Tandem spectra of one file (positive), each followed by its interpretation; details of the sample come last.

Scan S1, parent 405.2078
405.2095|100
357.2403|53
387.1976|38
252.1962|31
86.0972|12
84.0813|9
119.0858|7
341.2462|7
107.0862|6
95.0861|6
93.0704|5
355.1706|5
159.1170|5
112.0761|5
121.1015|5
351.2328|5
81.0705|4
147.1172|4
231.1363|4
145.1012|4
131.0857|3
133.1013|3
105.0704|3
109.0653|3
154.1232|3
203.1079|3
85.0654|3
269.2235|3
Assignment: Mass differences fit H2O to 387.1976. Low-mass fragments fit 159.1170 C12H15+, 154.1232 C9H16NO+, 147.1172 C11H15+, 145.1012 C11H13+, 133.1013 C10H13+, 131.0857 C10H11+, 121.1015 C9H13+, 119.0858 C9H11+, 112.0761 C6H10NO+, 109.0653 C7H9O+, 107.0862 C8H11+, 105.0704 C8H9+, 95.0861 C7H11+, 93.0704 C7H9+, 86.0972 C5H12N+, 85.0654 C5H9O+, 84.0813 C5H10N+, 81.0705 C6H9+. No confident formula. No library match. Eluted at 4.7 min.

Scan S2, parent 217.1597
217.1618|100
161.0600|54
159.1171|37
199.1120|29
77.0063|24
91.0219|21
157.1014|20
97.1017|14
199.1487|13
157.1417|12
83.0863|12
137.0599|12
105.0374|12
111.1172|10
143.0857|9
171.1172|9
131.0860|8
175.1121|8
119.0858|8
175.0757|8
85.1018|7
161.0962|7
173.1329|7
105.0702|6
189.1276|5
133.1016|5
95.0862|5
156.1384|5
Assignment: Mass differences fit H2O to 199.1487. Low-mass fragments fit 173.1329 C13H17+, 171.1172 C13H15+, 159.1171 C12H15+, 157.1014 C12H13+, 143.0857 C11H11+, 133.1016 C10H13+, 131.0860 C10H11+, 119.0858 C9H11+, 111.1172 C8H15+, 105.0702 C8H9+, 97.1017 C7H13+, 95.0862 C7H11+, 85.1018 C6H13+, 83.0863 C6H11+. No confident formula. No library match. Eluted at 5.0 min.

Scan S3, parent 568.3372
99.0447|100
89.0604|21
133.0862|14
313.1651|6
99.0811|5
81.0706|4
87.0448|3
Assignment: Low-mass fragments fit 99.0447 C5H7O2+, 89.0604 C4H9O2+. No confident formula. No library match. Eluted at 4.7 min.

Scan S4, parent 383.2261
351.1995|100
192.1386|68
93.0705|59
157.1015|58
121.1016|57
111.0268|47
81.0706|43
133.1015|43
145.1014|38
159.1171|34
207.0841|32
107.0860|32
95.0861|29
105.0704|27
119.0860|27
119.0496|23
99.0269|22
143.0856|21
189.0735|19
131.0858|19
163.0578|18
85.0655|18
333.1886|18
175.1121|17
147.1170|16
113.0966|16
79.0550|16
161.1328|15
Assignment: Low-mass fragments fit 161.1328 C12H17+, 159.1171 C12H15+, 157.1015 C12H13+, 147.1170 C11H15+, 145.1014 C11H13+, 143.0856 C11H11+, 133.1015 C10H13+, 131.0858 C10H11+, 121.1016 C9H13+, 119.0860 C9H11+, 113.0966 C7H13O+, 107.0860 C8H11+, 105.0704 C8H9+, 95.0861 C7H11+, 93.0705 C7H9+, 85.0655 C5H9O+, 81.0706 C6H9+, 79.0550 C6H7+. No confident formula. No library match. Eluted at 4.7 min.

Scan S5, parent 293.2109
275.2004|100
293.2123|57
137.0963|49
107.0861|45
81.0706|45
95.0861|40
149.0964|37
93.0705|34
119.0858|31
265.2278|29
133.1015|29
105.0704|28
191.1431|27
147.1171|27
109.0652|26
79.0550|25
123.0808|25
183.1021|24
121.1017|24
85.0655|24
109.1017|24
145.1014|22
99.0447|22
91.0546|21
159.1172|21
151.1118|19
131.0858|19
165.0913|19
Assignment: The ion is C18H29O3+. (p = 1.00). Eluted at 4.9 min.
Peaks:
  m/z 293.2123 C18H29O3+ precursor
  m/z 191.1431 C13H19O+ (C5H10O2 lost)
  m/z 183.1021 C10H15O3+ (C8H14 lost)
  m/z 165.0913 C10H13O2+ (C8H16O lost)
  m/z 159.1172 C12H15+ (C6H14O3 lost)
  m/z 151.1118 C10H15O+ (C8H14O2 lost)
  m/z 149.0964 C10H13O+ (C8H16O2 lost)
  m/z 147.1171 C11H15+ (C7H14O3 lost)
  m/z 145.1014 C11H13+ (C7H16O3 lost)
  m/z 137.0963 C9H13O+ (C9H16O2 lost)
  m/z 133.1015 C10H13+ (C8H16O3 lost)
  m/z 131.0858 C10H11+ (C8H18O3 lost)
  m/z 123.0808 C8H11O+ (C10H18O2 lost)
  m/z 121.1017 C9H13+ (C9H16O3 lost)
  m/z 119.0858 C9H11+ (C9H18O3 lost)
  m/z 109.1017 C8H13+ (C10H16O3 lost)
  m/z 109.0652 C7H9O+ (C11H20O2 lost)
  m/z 107.0861 C8H11+ (C10H18O3 lost)
  m/z 105.0704 C8H9+ (C10H20O3 lost)
  m/z 99.0447 C5H7O2+ (C13H22O lost)
  m/z 95.0861 C7H11+ (C11H18O3 lost)
  m/z 93.0705 C7H9+
  m/z 91.0546 C7H7+
  m/z 85.0655 C5H9O+
  m/z 81.0706 C6H9+
  m/z 79.0550 C6H7+

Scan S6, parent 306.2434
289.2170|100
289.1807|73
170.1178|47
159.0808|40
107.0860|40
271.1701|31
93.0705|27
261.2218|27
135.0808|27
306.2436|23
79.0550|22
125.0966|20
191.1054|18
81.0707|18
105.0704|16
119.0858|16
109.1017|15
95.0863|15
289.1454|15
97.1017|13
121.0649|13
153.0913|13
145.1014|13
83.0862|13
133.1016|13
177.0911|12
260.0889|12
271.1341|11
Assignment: Ion formula probably C19H32NO2+. (p = 0.86). Eluted at 4.6 min.
Peaks:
  m/z 306.2436 C19H32NO2+ precursor
  m/z 289.2170 C19H29O2+ (NH3 lost)
  m/z 261.2218 C18H29O+ (CH3NO lost)
  m/z 177.0911 C11H13O2+ (C8H19N lost)
  m/z 170.1178 C9H16NO2+ (C10H16 lost)
  m/z 159.0808 C11H11O+ (C8H21NO lost)
  m/z 153.0913 C9H13O2+ (C10H19N lost)
  m/z 145.1014 C11H13+ (C8H19NO2 lost)
  m/z 135.0808 C9H11O+ (C10H21NO lost)
  m/z 133.1016 C10H13+ (C9H19NO2 lost)
  m/z 125.0966 C8H13O+ (C11H19NO lost)
  m/z 121.0649 C8H9O+ (C11H23NO lost)
  m/z 119.0858 C9H11+ (C10H21NO2 lost)
  m/z 109.1017 C8H13+ (C11H19NO2 lost)
  m/z 107.0860 C8H11+ (C11H21NO2 lost)
  m/z 105.0704 C8H9+
  m/z 97.1017 C7H13+
  m/z 95.0863 C7H11+
  m/z 93.0705 C7H9+
  m/z 83.0862 C6H11+
  m/z 81.0707 C6H9+
  m/z 79.0550 C6H7+

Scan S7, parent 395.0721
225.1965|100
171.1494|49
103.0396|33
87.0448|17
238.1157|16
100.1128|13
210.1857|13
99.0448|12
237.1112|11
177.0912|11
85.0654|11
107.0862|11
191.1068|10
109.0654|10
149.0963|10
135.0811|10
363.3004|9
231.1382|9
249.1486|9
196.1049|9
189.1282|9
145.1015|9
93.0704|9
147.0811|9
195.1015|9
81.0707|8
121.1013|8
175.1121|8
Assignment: Low-mass fragments fit 145.1015 C11H13+, 135.0811 C9H11O+, 121.1013 C9H13+, 109.0654 C7H9O+, 107.0862 C8H11+, 103.0396 C4H7O3+, 100.1128 C6H14N+, 99.0448 C5H7O2+, 93.0704 C7H9+, 87.0448 C4H7O2+, 85.0654 C5H9O+, 81.0707 C6H9+. No confident formula. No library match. Eluted at 4.9 min.

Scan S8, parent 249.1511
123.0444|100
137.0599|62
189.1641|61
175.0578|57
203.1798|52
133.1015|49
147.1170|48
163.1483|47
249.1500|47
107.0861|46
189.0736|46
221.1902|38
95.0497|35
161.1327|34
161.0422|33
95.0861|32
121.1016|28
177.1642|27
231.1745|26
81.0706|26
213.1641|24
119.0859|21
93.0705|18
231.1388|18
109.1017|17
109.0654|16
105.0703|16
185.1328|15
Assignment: Low-mass fragments fit 109.0654 C7H9O+, 95.0861 C7H11+, 93.0705 C7H9+, 81.0706 C6H9+. No confident formula. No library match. Eluted at 5.1 min.

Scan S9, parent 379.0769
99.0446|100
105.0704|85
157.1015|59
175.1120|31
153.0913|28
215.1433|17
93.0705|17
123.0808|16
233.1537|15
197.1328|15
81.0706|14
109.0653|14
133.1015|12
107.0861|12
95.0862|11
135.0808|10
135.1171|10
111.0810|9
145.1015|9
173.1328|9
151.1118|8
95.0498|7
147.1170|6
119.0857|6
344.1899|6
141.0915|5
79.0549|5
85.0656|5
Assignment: Low-mass fragments fit 173.1328 C13H17+, 157.1015 C12H13+, 147.1170 C11H15+, 145.1015 C11H13+, 141.0915 C8H13O2+, 135.1171 C10H15+, 135.0808 C9H11O+, 133.1015 C10H13+, 123.0808 C8H11O+, 119.0857 C9H11+, 111.0810 C7H11O+, 109.0653 C7H9O+, 107.0861 C8H11+, 105.0704 C8H9+, 99.0446 C5H7O2+, 95.0862 C7H11+, 95.0498 C6H7O+, 93.0705 C7H9+, 81.0706 C6H9+. Tentative formulas, best first: C16H20BrN4O2+ (score 0.49, explains 100%). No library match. Eluted at 5.3 min.

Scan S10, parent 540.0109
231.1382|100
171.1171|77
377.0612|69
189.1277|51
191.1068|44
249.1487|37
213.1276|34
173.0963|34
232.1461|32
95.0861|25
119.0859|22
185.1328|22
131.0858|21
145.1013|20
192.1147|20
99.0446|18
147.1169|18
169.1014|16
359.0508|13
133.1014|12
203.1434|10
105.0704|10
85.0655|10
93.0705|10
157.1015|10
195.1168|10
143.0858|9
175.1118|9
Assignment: Low-mass fragments fit 171.1171 C13H15+, 169.1014 C13H13+, 157.1015 C12H13+, 147.1169 C11H15+, 145.1013 C11H13+, 143.0858 C11H11+, 133.1014 C10H13+, 131.0858 C10H11+, 119.0859 C9H11+, 105.0704 C8H9+, 99.0446 C5H7O2+, 95.0861 C7H11+, 93.0705 C7H9+, 85.0655 C5H9O+. No confident formula. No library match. Eluted at 5.0 min.

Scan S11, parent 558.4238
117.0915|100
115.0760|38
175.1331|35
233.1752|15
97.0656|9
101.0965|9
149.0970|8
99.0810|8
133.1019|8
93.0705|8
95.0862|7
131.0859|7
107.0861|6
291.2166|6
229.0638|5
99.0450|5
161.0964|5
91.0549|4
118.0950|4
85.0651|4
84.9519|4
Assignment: Tentatively PPG (9), CC(O)COC(C)COC(C)COC(C)COC(C)COC(C)COC(C)COC(C)COC(C)CO (C27H56O10, [M+NH4]+). (p = 0.54). Eluted at 4.9 min.
Peaks:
  m/z 233.1752 C12H25O4+
  m/z 175.1331 C9H19O3+
  m/z 161.0964 C11H13O+
  m/z 149.0970 C10H13O+
  m/z 133.1019 C10H13+
  m/z 131.0859 C10H11+
  m/z 117.0915 C6H13O2+
  m/z 115.0760 C6H11O2+
  m/z 107.0861 C8H11+
  m/z 101.0965 C6H13O+
  m/z 99.0810 C6H11O+
  m/z 99.0450 C5H7O2+
  m/z 97.0656 C6H9O+
  m/z 95.0862 C7H11+
  m/z 93.0705 C7H9+
  m/z 91.0549 C7H7+
Candidates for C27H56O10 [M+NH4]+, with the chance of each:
  PPG (9), CC(O)COC(C)COC(C)COC(C)COC(C)COC(C)COC(C)COC(C)COC(C)CO, p=54%
  other, p=46%

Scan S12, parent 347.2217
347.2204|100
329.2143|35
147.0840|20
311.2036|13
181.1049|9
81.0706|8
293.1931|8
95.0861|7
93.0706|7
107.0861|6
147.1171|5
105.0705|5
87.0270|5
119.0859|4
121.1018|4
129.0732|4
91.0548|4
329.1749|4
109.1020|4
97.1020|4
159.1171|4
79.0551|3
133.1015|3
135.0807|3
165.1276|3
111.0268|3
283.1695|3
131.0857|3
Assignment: Low-mass fragments fit 159.1171 C12H15+, 147.1171 C11H15+, 133.1015 C10H13+, 131.0857 C10H11+, 121.1018 C9H13+, 119.0859 C9H11+, 109.1020 C8H13+, 107.0861 C8H11+, 105.0705 C8H9+, 97.1020 C7H13+, 95.0861 C7H11+, 93.0706 C7H9+, 91.0548 C7H7+, 81.0706 C6H9+, 79.0551 C6H7+. No confident formula. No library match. Eluted at 4.9 min.

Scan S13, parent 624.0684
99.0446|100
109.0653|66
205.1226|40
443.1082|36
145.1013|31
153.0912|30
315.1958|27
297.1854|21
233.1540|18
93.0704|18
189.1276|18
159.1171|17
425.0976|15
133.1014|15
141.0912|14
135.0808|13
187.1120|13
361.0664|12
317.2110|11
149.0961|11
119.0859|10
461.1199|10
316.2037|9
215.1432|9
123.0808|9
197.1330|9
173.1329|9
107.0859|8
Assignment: Low-mass fragments fit 173.1329 C13H17+, 159.1171 C12H15+, 145.1013 C11H13+, 135.0808 C9H11O+, 133.1014 C10H13+, 123.0808 C8H11O+, 119.0859 C9H11+, 109.0653 C7H9O+, 107.0859 C8H11+, 99.0446 C5H7O2+, 93.0704 C7H9+. No confident formula. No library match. Eluted at 5.2 min.

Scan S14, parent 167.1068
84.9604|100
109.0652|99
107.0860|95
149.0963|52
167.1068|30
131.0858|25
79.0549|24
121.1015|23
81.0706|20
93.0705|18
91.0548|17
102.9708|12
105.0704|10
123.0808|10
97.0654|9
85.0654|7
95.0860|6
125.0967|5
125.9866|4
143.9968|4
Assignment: The ion is C10H15O2+. (p = 1.00). Eluted at 5.1 min.
Peaks:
  m/z 167.1068 C10H15O2+ precursor
  m/z 149.0963 C10H13O+ (H2O lost)
  m/z 131.0858 C10H11+ (2 H2O lost)
  m/z 125.0967 C8H13O+ (C2H2O lost)
  m/z 123.0808 C8H11O+ (C2H4O lost)
  m/z 121.1015 C9H13+ (CH2O2 lost)
  m/z 109.0652 C7H9O+ (C3H6O lost)
  m/z 107.0860 C8H11+ (C2H4O2 lost)
  m/z 105.0704 C8H9+ (C2H6O2 lost)
  m/z 97.0654 C6H9O+ (C4H6O lost)
  m/z 95.0860 C7H11+ (C3H4O2 lost)
  m/z 93.0705 C7H9+ (C3H6O2 lost)
  m/z 91.0548 C7H7+ (C3H8O2 lost)
  m/z 85.0654 C5H9O+ (C5H6O lost)
  m/z 81.0706 C6H9+ (C4H6O2 lost)
  m/z 79.0549 C6H7+ (C4H8O2 lost)

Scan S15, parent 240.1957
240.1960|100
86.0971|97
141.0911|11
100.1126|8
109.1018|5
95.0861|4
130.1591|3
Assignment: C14H26NO2+; most likely C14H25NO2 as [M+H]+. No structure assigned. (p = 0.73). Eluted at 4.9 min.
Peaks:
  m/z 240.1960 C14H26NO2+ precursor
  m/z 141.0911 C8H13O2+ (C6H13N lost)
  m/z 109.1018 C8H13+ (C6H13NO2 lost)
  m/z 100.1126 C6H14N+ (C8H12O2 lost)
  m/z 86.0971 C5H12N+ (C9H14O2 lost)

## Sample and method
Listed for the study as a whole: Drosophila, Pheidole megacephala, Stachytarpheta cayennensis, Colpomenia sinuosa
Instrument: Q Exactive
Method: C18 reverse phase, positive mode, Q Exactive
Latitude and longitude as deposited: 21.64 N, 158.07 W
Material: seawater dissolved organic matter
Extract: methanol (100%)
Project: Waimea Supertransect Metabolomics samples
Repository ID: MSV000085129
